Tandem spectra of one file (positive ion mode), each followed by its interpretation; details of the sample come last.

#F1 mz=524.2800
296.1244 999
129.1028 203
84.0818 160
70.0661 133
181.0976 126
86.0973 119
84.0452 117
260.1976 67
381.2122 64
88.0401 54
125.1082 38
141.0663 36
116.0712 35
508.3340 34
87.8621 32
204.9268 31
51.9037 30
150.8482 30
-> Low-mass fragments fit 88.0401 C3H6NO2+, 86.0973 C5H12N+, 84.0818 C5H10N+, 84.0452 C4H6NO+, 70.0661 C4H8N+. Commonly read as 84.0818 (lysine or pipecolate immonium), though other structures fit. Observed at 1057 s.

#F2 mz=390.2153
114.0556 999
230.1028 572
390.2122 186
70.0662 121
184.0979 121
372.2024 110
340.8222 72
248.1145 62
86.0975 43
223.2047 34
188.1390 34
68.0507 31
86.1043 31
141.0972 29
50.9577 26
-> Low-mass fragments fit 70.0662 C4H8N+. Observed at 1060 s.

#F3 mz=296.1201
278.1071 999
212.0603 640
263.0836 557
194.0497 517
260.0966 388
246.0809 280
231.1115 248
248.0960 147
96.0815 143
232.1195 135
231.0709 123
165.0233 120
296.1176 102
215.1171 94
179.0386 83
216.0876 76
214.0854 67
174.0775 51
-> Low-mass fragments fit 96.0815 C6H10N+. Observed at 1060 s.

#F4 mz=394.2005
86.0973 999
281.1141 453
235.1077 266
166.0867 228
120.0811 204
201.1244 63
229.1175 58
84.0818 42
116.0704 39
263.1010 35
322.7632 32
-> Low-mass fragments fit 86.0973 C5H12N+. Commonly read as 86.0973 (leucine or isoleucine immonium), though other structures fit. Observed at 1060 s.

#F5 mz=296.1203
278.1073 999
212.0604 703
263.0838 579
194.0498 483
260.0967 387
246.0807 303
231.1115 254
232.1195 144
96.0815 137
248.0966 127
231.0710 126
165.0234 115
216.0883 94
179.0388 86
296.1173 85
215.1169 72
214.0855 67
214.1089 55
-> Low-mass fragments fit 96.0815 C6H10N+. Observed at 1064 s.

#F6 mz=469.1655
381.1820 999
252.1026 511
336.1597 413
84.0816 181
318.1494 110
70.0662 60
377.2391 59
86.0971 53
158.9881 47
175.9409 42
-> Low-mass fragments fit 86.0971 C5H12N+, 84.0816 C5H10N+, 70.0662 C4H8N+. Commonly read as 84.0816 (lysine or pipecolate immonium), though other structures fit. Observed at 1066 s.

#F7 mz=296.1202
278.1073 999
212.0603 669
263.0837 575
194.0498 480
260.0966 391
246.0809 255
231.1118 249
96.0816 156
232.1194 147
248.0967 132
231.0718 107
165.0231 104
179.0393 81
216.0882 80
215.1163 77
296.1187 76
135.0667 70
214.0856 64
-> Low-mass fragments fit 96.0816 C6H10N+. Observed at 1066 s.

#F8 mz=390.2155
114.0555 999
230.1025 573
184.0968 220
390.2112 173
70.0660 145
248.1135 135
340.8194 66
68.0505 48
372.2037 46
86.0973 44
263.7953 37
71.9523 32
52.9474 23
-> Low-mass fragments fit 70.0660 C4H8N+. Observed at 1059 s.

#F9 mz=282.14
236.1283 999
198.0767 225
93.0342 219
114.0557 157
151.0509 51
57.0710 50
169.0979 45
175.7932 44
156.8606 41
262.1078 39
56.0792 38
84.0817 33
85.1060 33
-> Low-mass fragments fit 114.0557 C5H8NO2+, 57.0710 C4H9+. Observed at 1066 s.

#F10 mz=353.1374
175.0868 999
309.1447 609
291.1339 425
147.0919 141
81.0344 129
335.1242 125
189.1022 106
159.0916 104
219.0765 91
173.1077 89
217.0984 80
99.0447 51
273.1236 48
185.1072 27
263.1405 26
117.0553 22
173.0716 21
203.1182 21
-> Unknown. Observed at 1058 s.

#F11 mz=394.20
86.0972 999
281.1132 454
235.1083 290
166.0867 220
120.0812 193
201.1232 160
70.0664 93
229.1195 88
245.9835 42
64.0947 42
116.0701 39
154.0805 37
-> Low-mass fragments fit 86.0972 C5H12N+, 70.0664 C4H8N+. Commonly read as 86.0972 (leucine or isoleucine immonium), though other structures fit. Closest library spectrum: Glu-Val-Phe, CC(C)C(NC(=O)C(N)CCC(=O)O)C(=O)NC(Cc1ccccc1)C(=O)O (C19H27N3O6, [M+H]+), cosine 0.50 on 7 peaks; too weak to name it. Observed at 1059 s.

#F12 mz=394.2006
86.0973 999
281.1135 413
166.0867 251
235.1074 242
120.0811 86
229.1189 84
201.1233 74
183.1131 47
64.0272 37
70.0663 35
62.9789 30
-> Low-mass fragments fit 86.0973 C5H12N+. Commonly read as 86.0973 (leucine or isoleucine immonium), though other structures fit. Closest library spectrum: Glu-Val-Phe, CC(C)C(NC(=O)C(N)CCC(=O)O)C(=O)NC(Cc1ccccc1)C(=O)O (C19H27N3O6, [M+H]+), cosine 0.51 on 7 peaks; too weak to name it. Observed at 1062 s.

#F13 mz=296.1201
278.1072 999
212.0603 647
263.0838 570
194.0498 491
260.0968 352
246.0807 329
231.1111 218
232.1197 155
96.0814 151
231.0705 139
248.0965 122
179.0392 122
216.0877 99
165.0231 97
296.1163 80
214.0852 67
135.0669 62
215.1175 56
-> Unassigned. Observed at 1059 s.

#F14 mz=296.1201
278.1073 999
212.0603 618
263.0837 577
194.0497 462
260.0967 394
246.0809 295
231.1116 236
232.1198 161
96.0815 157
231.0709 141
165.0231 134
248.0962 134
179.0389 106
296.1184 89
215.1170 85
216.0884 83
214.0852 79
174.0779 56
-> Low-mass fragments fit 96.0815 C6H10N+. Observed at 1063 s.

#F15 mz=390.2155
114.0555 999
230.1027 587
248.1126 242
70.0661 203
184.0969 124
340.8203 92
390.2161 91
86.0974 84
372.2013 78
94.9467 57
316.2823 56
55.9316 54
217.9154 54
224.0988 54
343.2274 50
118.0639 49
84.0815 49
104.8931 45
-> Low-mass fragments fit 86.0974 C5H12N+, 70.0661 C4H8N+. Commonly read as 70.0661 (proline immonium), though other structures fit. Observed at 1063 s.

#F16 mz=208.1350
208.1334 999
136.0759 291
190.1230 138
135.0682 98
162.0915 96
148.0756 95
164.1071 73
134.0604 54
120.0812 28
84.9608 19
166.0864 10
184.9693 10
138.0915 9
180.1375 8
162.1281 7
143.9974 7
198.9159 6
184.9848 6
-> Not annotated. Observed at 1064 s.

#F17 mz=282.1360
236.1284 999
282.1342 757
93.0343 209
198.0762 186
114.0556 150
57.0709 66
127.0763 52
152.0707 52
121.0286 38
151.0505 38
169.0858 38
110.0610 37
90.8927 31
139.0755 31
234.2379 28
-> Low-mass fragments fit 57.0709 C4H9+. Observed at 1063 s.

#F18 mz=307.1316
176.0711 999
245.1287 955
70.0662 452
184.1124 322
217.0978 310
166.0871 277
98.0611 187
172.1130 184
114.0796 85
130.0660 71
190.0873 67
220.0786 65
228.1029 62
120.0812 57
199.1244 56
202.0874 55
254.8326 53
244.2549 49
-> Low-mass fragments fit 130.0660 C9H8N+, 70.0662 C4H8N+. Commonly read as 70.0662 (proline immonium), though other structures fit. Observed at 1066 s.

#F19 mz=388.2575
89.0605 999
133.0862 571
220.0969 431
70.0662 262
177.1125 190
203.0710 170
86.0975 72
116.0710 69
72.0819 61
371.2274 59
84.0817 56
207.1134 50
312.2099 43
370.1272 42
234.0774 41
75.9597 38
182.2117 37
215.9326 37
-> Low-mass fragments fit 116.0710 C5H10NO2+, 89.0605 C4H9O2+, 86.0975 C5H12N+, 84.0817 C5H10N+, 72.0819 C4H10N+, 70.0662 C4H8N+. Commonly read as 89.0605 (polyethylene glycol unit), 70.0662 (proline immonium), though other structures fit. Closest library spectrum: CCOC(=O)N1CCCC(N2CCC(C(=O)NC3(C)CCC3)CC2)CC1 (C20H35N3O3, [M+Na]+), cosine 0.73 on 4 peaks; too weak to name it. Observed at 1057 s.

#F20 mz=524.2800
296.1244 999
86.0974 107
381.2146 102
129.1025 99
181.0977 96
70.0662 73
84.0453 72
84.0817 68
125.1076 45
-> Low-mass fragments fit 86.0974 C5H12N+, 84.0817 C5H10N+, 84.0453 C4H6NO+, 70.0662 C4H8N+. Observed at 1059 s.

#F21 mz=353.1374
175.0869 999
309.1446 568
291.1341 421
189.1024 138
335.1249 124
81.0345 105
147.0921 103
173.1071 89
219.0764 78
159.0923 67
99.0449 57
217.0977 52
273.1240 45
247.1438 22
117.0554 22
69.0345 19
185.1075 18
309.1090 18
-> Not annotated. Observed at 1057 s.

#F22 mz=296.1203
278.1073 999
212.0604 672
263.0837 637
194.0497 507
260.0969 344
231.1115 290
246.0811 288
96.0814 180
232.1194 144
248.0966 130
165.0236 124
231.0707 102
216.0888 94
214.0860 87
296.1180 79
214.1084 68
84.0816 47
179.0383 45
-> Unknown. Observed at 1057 s.

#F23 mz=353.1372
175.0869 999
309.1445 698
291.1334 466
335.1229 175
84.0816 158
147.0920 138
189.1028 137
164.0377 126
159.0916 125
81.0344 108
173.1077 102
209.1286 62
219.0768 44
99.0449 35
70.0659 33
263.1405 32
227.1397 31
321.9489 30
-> Low-mass fragments fit 84.0816 C5H10N+. Commonly read as 84.0816 (lysine or pipecolate immonium), though other structures fit. Observed at 1062 s.

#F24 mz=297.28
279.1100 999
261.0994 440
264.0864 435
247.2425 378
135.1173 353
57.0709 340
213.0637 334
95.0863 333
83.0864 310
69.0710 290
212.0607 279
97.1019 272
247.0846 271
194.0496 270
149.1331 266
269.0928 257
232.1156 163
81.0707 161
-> Low-mass fragments fit 97.1019 C7H13+, 95.0863 C7H11+, 83.0864 C6H11+, 81.0707 C6H9+, 69.0710 C5H9+, 57.0709 C4H9+. Observed at 1066 s.

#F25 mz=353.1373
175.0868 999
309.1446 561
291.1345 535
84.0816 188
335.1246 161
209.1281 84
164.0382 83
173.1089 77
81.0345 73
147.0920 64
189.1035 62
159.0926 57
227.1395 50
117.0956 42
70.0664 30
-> Low-mass fragments fit 84.0816 C5H10N+. Commonly read as 84.0816 (lysine or pipecolate immonium), though other structures fit. Observed at 1063 s.

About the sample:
Sample origin: Streptomyces coelicolor
Acquired on: Diones UltiMate 3000
Preparation in this study: Crude extracts of Streptomyces coelicolor analysed by UPLC-MS/MS on a Dionex UltiMate 3000 system.
Study: Streptomyces data August 2019
Keywords: Streptomyces
